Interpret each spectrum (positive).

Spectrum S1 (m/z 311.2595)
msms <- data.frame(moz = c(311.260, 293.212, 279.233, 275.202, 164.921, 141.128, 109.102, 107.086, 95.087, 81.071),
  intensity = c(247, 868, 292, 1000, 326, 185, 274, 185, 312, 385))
Tentative composition C19H35O3+. This spectrum alone may not be enough to confirm it. The spectrum may be mixed. Observed at 243 s. CE 25.

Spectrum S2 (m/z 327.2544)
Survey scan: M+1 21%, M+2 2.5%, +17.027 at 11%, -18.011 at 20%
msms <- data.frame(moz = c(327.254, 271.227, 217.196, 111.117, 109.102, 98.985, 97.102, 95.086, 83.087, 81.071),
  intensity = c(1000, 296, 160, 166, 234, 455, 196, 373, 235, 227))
Ion formula C19H35O4+; adduct and structure open. This scan alone may not settle the call. Observed at 242 s. CE 25.

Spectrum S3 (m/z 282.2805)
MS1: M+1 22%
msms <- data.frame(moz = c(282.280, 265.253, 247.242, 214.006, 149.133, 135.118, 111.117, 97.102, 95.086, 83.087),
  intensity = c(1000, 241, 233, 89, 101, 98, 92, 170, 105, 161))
Ion formula C18H36NO+; adduct and structure open. Likely class: Fatty Acyls. Observed at 244 s. CE 25.

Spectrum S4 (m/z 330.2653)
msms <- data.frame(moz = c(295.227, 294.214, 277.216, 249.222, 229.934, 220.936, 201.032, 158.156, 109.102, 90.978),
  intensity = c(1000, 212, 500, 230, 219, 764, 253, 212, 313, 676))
Ion formula C18H36NO4+; adduct and structure open. The spectrum may be mixed. Observed at 243 s. CE 25.

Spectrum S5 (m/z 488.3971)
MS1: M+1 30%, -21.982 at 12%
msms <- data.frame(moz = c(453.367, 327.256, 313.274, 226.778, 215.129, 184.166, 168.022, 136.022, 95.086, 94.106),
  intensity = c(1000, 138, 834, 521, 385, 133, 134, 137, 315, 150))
Ion formula C27H54NO6+; adduct and structure open. This scan alone may not settle the call. Observed at 243 s. CE 25.

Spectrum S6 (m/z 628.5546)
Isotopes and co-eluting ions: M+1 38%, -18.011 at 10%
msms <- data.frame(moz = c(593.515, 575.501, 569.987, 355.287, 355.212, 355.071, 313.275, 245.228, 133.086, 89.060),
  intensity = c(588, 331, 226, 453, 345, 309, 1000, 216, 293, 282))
Ion C37H74NO6+, likely [M+NH4]+ of C37H70O6; structure open. Likely class: Glycerolipids. This scan alone may not settle the call. Observed at 243 s. CE 25.

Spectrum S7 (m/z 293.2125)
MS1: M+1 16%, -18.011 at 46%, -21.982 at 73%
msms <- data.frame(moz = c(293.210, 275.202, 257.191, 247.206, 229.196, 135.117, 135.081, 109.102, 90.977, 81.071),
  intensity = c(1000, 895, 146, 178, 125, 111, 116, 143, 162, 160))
Low-mass fragments fit 135.117 C10H15+, 109.102 C8H13+, 81.071 C6H9+. Observed at 244 s. CE 25.

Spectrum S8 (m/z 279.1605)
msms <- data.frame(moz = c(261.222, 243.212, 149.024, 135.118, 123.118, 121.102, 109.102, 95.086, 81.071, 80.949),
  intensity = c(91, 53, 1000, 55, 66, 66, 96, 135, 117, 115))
Ion C16H23O4+, likely [M+H]+ of C16H22O4; structure open. Likely class: Benzene and substituted derivatives. The spectrum may be mixed. Observed at 244 s. CE 25.
Structure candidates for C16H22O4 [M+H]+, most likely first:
  Dibutyl phthalate, CCCCOC(=O)c1ccccc1C(=O)OCCCC, p=0.30
  Diisobutyl phthalate, CC(C)COC(=O)c1ccccc1C(=O)OCC(C)C, p=0.08
  Dibutyl terephthalate, CCCCOC(=O)c1ccc(C(=O)OCCCC)cc1, p=0.06
  di-sec-butyl phthalate, CCC(C)OC(=O)c1ccccc1C(=O)OC(C)CC, p=0.05
  bis(2-methylpropyl) benzene-1,4-dicarboxylate, CC(C)COC(=O)c1ccc(C(=O)OCC(C)C)cc1, p=0.04
  none of these, p=0.47

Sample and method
Species: Mus musculus
Mass spectrometer: Thermo Q Exactive Plus Orbitrap
Method: positive mode, reversed phase C18
Genotype: LBP overexpression knock-in (LBP KI/KI)
Treatment: normal diet
Time: 16 weeks
Material: liver
Sample: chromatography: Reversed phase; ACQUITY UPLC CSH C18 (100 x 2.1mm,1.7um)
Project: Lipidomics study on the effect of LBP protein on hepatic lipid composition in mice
